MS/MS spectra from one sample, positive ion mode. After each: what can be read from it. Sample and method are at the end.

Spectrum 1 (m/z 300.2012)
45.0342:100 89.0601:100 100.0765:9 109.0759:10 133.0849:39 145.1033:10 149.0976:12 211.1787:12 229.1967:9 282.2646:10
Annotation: [M+NH4]+ of C12H26O7, probably Hexaethylene glycol, OCCOCCOCCOCCOCCOCCO.
Peak formulas, by exact mass: 133.0849 C6H13O3+; 89.0601 C4H9O2+; 45.0342 C2H5O+
Chance of each structure for C12H26O7 [M+NH4]+: Hexaethylene glycol, OCCOCCOCCOCCOCCOCCO, p=0.88; something else, p=0.12

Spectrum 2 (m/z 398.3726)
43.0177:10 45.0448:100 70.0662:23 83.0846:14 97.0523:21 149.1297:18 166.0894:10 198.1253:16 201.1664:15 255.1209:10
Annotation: Tentative formulas, best first: C23H48N3O2+ (40% of fragment height). By mass alone: 83.0846 C6H11+, 43.0177 C2H3O+.

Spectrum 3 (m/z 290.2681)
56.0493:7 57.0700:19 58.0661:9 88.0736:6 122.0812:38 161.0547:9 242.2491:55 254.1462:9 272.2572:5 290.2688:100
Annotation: Ion C16H36NO3+, likely [M+H]+ of C16H35NO3; structure open.

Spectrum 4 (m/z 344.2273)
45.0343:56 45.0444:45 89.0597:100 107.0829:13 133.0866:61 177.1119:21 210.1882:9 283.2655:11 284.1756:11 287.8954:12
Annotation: By mass alone: 133.0866 C6H13O3+, 89.0597 C4H9O2+, 45.0343 C2H5O+. Often a marker: 133.0866 (polyethylene glycol unit), 89.0597 (polyethylene glycol unit); isomers are possible.

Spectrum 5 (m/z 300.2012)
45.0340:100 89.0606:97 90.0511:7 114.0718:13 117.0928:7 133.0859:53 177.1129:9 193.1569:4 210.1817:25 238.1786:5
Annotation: [M+NH4]+ of C12H26O7, probably Hexaethylene glycol, OCCOCCOCCOCCOCCOCCO.
Peak formulas, by exact mass: 133.0859 C6H13O3+; 89.0606 C4H9O2+; 45.0340 C2H5O+
Chance of each structure for C12H26O7 [M+NH4]+: Hexaethylene glycol, OCCOCCOCCOCCOCCOCCO, p=0.89; something else, p=0.11

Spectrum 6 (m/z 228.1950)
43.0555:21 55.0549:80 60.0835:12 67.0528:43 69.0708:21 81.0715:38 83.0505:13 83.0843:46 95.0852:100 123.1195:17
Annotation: The ion is C13H26NO2+. A better scan would help confirm this.
Peak formulas, by exact mass: 95.0852 C7H11+; 69.0708 C5H9+; 55.0549 C4H7+

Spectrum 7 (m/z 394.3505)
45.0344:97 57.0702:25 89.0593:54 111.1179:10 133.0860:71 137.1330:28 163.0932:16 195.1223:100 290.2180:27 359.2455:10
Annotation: Best ion formula, uncertain: C21H48NO5+. This spectrum alone may not be enough to confirm it.
Peak formulas, by exact mass: 195.1223 C8H19O5+; 137.1330 C10H17+; 57.0702 C4H9+; 45.0344 C2H5O+

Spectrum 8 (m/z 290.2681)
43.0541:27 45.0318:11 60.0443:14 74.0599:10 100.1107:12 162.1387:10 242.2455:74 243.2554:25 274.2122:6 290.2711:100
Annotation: By mass alone: 74.0599 C3H8NO+, 60.0443 C2H6NO+, 43.0541 C3H7+.

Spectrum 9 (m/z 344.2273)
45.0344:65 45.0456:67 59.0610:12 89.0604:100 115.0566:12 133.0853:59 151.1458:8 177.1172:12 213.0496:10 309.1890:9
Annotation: By mass alone: 89.0604 C4H9O2+, 59.0610 C2H7N2+, 45.0344 C2H5O+. Often a marker: 89.0604 (polyethylene glycol unit); isomers are possible.

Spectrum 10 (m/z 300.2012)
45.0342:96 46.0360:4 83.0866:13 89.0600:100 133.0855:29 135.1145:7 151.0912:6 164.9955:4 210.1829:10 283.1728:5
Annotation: [M+NH4]+ of C12H26O7, probably Hexaethylene glycol, OCCOCCOCCOCCOCCOCCO.
Peak formulas, by exact mass: 283.1728 C12H27O7+ (NH3 lost); 133.0855 C6H13O3+; 89.0600 C4H9O2+; 45.0342 C2H5O+
Chance of each structure for C12H26O7 [M+NH4]+: Hexaethylene glycol, OCCOCCOCCOCCOCCOCCO, p=0.90; something else, p=0.10

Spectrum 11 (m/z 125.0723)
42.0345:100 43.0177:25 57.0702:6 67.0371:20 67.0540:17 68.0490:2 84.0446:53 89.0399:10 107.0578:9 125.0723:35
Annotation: By mass alone: 84.0446 C4H6NO+, 67.0540 C5H7+, 57.0702 C4H9+, 43.0177 C2H3O+, 42.0345 C2H4N+. Often a marker: 84.0446 (glutamate or glutamine fragment); isomers are possible.

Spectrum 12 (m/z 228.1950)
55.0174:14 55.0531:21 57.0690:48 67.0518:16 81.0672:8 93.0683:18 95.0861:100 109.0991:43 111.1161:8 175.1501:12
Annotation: The ion is C13H26NO2+. Likely class: Fatty Acyls. A better scan would help confirm this.
Peak formulas, by exact mass: 111.1161 C8H15+; 95.0861 C7H11+; 57.0690 C4H9+; 55.0531 C4H7+; 55.0174 C3H3O+

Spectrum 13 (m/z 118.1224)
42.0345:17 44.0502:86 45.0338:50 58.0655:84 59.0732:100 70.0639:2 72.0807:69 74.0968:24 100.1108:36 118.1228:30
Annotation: [M+H]+ of C6H15NO, probably N,N-Diethylethanolamine, CCN(CC)CCO. Likely class: Organonitrogen compounds.
Peak formulas, by exact mass: 118.1228 precursor; 74.0968 C4H12N+ (C2H4O lost); 72.0807 C4H10N+ (C2H6O lost); 58.0655 C3H8N+ (C3H8O lost); 45.0338 C2H5O+ (C4H11N lost); 44.0502 C2H6N+ (C4H10O lost); 42.0345 C2H4N+ (C4H12O lost)
Chance of each structure for C6H15NO [M+H]+: N,N-Diethylethanolamine, CCN(CC)CCO, p=0.80; something else, p=0.20

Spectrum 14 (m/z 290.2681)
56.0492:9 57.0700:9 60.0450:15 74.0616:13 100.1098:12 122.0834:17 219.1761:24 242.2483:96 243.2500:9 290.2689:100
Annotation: Ion C16H36NO3+, likely [M+H]+ of C16H35NO3; structure open.
Peak formulas, by exact mass: 290.2689 precursor; 242.2483 C15H32NO+ (CH4O2 lost); 60.0450 C2H6NO+; 57.0700 C4H9+; 56.0492 C3H6N+

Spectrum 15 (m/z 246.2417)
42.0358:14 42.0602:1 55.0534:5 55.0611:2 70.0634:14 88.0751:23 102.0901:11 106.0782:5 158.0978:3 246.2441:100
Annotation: Best ion formula, uncertain: C14H32NO2+.
Peak formulas, by exact mass: 246.2441 precursor; 102.0901 C5H12NO+; 88.0751 C4H10NO+; 55.0534 C4H7+
Chance of each structure: Myristic acid, CCCCCCCCCCCCCC(=O)O as [M+NH4]+, p=0.30; 2-[decyl(2-hydroxyethyl)amino]ethanol, CCCCCCCCCCN(CCO)CCO as [M+H]+, p=0.16; something else, p=0.54

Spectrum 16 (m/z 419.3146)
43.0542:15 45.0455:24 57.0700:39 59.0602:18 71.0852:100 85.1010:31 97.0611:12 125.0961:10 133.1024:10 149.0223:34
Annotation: [M+H]+ of C26H42O4; a weak lead is Diisononyl phthalate, CC(C)CCCCCCOC(=O)c1ccccc1C(=O)OCCCCCCC(C)C or something close to it. Likely class: Benzene and substituted derivatives.
Peak formulas, by exact mass: 149.0223 C8H5O3+; 125.0961 C8H13O+; 85.1010 C6H13+; 71.0852 C5H11+; 57.0700 C4H9+; 43.0542 C3H7+
Chance of each structure for C26H42O4 [M+H]+: Diisononyl phthalate, CC(C)CCCCCCOC(=O)c1ccccc1C(=O)OCCCCCCC(C)C, p=0.66; Bis(3,5,5-trimethylhexyl) phthalate, CC(CCOC(=O)c1ccccc1C(=O)OCCC(C)CC(C)(C)C)CC(C)(C)C, p=0.08; something else, p=0.26

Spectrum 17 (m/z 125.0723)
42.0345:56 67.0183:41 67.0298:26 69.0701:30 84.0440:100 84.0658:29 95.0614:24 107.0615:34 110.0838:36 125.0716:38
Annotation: Mass differences fit H2O to 107.0615, CH2O to 95.0614. By mass alone: 84.0440 C4H6NO+, 69.0701 C5H9+, 67.0298 C3H3N2+, 67.0183 C4H3O+, 42.0345 C2H4N+. Often a marker: 84.0440 (glutamate or glutamine fragment); isomers are possible.

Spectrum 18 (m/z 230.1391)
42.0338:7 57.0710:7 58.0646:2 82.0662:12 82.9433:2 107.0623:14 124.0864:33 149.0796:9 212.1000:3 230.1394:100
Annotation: Best ion formula, uncertain: C12H16N5+. This spectrum alone may not be enough to confirm it.

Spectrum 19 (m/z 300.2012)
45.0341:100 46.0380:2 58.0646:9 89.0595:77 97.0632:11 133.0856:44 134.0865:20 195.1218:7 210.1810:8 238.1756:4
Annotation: [M+NH4]+ of C12H26O7, probably Hexaethylene glycol, OCCOCCOCCOCCOCCOCCO.
Peak formulas, by exact mass: 195.1218 C8H19O5+; 133.0856 C6H13O3+; 89.0595 C4H9O2+; 45.0341 C2H5O+
Chance of each structure for C12H26O7 [M+NH4]+: Hexaethylene glycol, OCCOCCOCCOCCOCCOCCO, p=0.89; something else, p=0.11

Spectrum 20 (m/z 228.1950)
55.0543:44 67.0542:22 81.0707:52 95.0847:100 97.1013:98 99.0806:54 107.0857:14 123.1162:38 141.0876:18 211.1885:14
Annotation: Ion C13H26NO2+, likely [M+H]+ of C13H25NO2; structure open.
Peak formulas, by exact mass: 123.1162 C9H15+; 107.0857 C8H11+; 99.0806 C6H11O+; 97.1013 C7H13+; 95.0847 C7H11+; 81.0707 C6H9+; 67.0542 C5H7+; 55.0543 C4H7+

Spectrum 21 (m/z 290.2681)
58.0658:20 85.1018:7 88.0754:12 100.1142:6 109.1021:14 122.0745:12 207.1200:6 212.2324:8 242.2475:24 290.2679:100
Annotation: Ion C16H36NO3+, likely [M+H]+ of C16H35NO3; structure open.
Peak formulas, by exact mass: 290.2679 precursor; 242.2475 C15H32NO+ (CH4O2 lost); 109.1021 C8H13+; 88.0754 C4H10NO+; 85.1018 C6H13+; 58.0658 C3H8N+
Chance of each structure for C16H32O3 [M+NH4]+: hydroxyhexadecanoate, CCCCCCCCCCCCCCC(O)C(=O)O, p=0.13; 16-hydroxypalmitic acid, O=C(O)CCCCCCCCCCCCCCCO, p=0.04; something else, p=0.83

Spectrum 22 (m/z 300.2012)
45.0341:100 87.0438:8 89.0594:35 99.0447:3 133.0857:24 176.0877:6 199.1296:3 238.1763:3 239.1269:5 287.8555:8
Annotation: [M+NH4]+ of C12H26O7, probably Hexaethylene glycol, OCCOCCOCCOCCOCCOCCO.
Peak formulas, by exact mass: 133.0857 C6H13O3+; 89.0594 C4H9O2+; 87.0438 C4H7O2+; 45.0341 C2H5O+
Chance of each structure for C12H26O7 [M+NH4]+: Hexaethylene glycol, OCCOCCOCCOCCOCCOCCO, p=0.88; something else, p=0.12

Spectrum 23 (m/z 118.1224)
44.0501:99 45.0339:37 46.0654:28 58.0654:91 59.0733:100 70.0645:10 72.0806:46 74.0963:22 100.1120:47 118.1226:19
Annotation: [M+H]+ of C6H15NO, probably N,N-Diethylethanolamine, CCN(CC)CCO. Likely class: Organonitrogen compounds.
Peak formulas, by exact mass: 118.1226 precursor; 100.1120 C6H14N+ (H2O lost); 74.0963 C4H12N+ (C2H4O lost); 72.0806 C4H10N+ (C2H6O lost); 70.0645 C4H8N+ (C2H8O lost); 58.0654 C3H8N+ (C3H8O lost); 46.0654 C2H8N+ (C4H8O lost); 45.0339 C2H5O+ (C4H11N lost); 44.0501 C2H6N+ (C4H10O lost)
Chance of each structure for C6H15NO [M+H]+: N,N-Diethylethanolamine, CCN(CC)CCO, p=0.80; something else, p=0.20

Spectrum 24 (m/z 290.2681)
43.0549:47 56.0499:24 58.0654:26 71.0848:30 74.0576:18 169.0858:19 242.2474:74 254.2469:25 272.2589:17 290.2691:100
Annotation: [M+H]+ of C16H35NO3; a weak lead is N,N-bis(2-hydroxyethyl)dodecan-1-amine oxide, CCCCCCCCCCCC[N+]([O-])(CCO)CCO or something close to it. Likely class: Organonitrogen compounds.
Peak formulas, by exact mass: 290.2691 precursor; 272.2589 C16H34NO2+ (H2O lost); 254.2469 C16H32NO+ (2 H2O lost); 242.2474 C15H32NO+ (CH4O2 lost); 71.0848 C5H11+; 58.0654 C3H8N+; 56.0499 C3H6N+; 43.0549 C3H7+
Chance of each structure for C16H35NO3 [M+H]+: N,N-bis(2-hydroxyethyl)dodecan-1-amine oxide, CCCCCCCCCCCC[N+]([O-])(CCO)CCO, p=0.64; something else, p=0.36

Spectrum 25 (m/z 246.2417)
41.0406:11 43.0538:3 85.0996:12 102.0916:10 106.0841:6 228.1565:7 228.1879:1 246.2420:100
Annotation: Best ion formula, uncertain: C14H32NO2+.

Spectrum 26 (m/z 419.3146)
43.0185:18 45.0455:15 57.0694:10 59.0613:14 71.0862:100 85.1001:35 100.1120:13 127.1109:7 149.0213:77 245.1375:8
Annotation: Best ion formula, uncertain: C26H43O4+. This spectrum alone may not be enough to confirm it.
Peak formulas, by exact mass: 127.1109 C8H15O+; 85.1001 C6H13+; 71.0862 C5H11+; 57.0694 C4H9+; 43.0185 C2H3O+
Chance of each structure for C26H42O4 [M+H]+: Diisononyl phthalate, CC(C)CCCCCCOC(=O)c1ccccc1C(=O)OCCCCCCC(C)C, p=0.19; Maxacalcitol, C=C1C(=CC=C2CCCC3(C)C2CCC3C(C)OCCC(C)(C)O)CC(O)CC1O, p=0.15; Bis(3,5,5-trimethylhexyl) phthalate, CC(CCOC(=O)c1ccccc1C(=O)OCCC(C)CC(C)(C)C)CC(C)(C)C, p=0.06; Dinonyl phthalate, CCCCCCCCCOC(=O)c1ccccc1C(=O)OCCCCCCCCC, p=0.04; something else, p=0.56

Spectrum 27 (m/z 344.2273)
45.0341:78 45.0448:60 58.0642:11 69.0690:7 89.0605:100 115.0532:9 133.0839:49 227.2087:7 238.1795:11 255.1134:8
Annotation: By mass alone: 89.0605 C4H9O2+, 69.0690 C5H9+, 58.0642 C3H8N+, 45.0341 C2H5O+. Often a marker: 89.0605 (polyethylene glycol unit); isomers are possible.

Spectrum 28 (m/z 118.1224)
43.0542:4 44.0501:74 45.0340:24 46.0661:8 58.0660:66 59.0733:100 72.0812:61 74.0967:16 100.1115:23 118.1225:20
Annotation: [M+H]+ of C6H15NO, probably N,N-Diethylethanolamine, CCN(CC)CCO.
Peak formulas, by exact mass: 118.1225 precursor; 100.1115 C6H14N+ (H2O lost); 74.0967 C4H12N+ (C2H4O lost); 72.0812 C4H10N+ (C2H6O lost); 58.0660 C3H8N+ (C3H8O lost); 46.0661 C2H8N+ (C4H8O lost); 45.0340 C2H5O+ (C4H11N lost); 44.0501 C2H6N+ (C4H10O lost)
Chance of each structure for C6H15NO [M+H]+: N,N-Diethylethanolamine, CCN(CC)CCO, p=0.80; something else, p=0.20

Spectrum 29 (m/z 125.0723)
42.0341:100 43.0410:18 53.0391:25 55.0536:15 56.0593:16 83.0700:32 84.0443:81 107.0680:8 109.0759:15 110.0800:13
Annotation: Best ion formula, uncertain: C6H9N2O+.
Peak formulas, by exact mass: 84.0443 C4H6NO+ (C2H3N lost); 55.0536 C4H7+ (C2H2N2O lost); 53.0391 C4H5+ (C2H4N2O lost); 42.0341 C2H4N+ (C4H5NO lost)

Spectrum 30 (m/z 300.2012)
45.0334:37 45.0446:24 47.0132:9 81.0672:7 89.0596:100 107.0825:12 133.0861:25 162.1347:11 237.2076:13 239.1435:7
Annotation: [M+NH4]+ of C12H26O7, probably Hexaethylene glycol, OCCOCCOCCOCCOCCOCCO. A better scan would help confirm this.
Peak formulas, by exact mass: 133.0861 C6H13O3+; 89.0596 C4H9O2+; 47.0132 CH3O2+; 45.0334 C2H5O+
Chance of each structure for C12H26O7 [M+NH4]+: Hexaethylene glycol, OCCOCCOCCOCCOCCOCCO, p=0.85; something else, p=0.15

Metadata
Organism or sample type: Homo sapiens
Mass spectrometer: 6545 Q-TOF LC/MS
Title: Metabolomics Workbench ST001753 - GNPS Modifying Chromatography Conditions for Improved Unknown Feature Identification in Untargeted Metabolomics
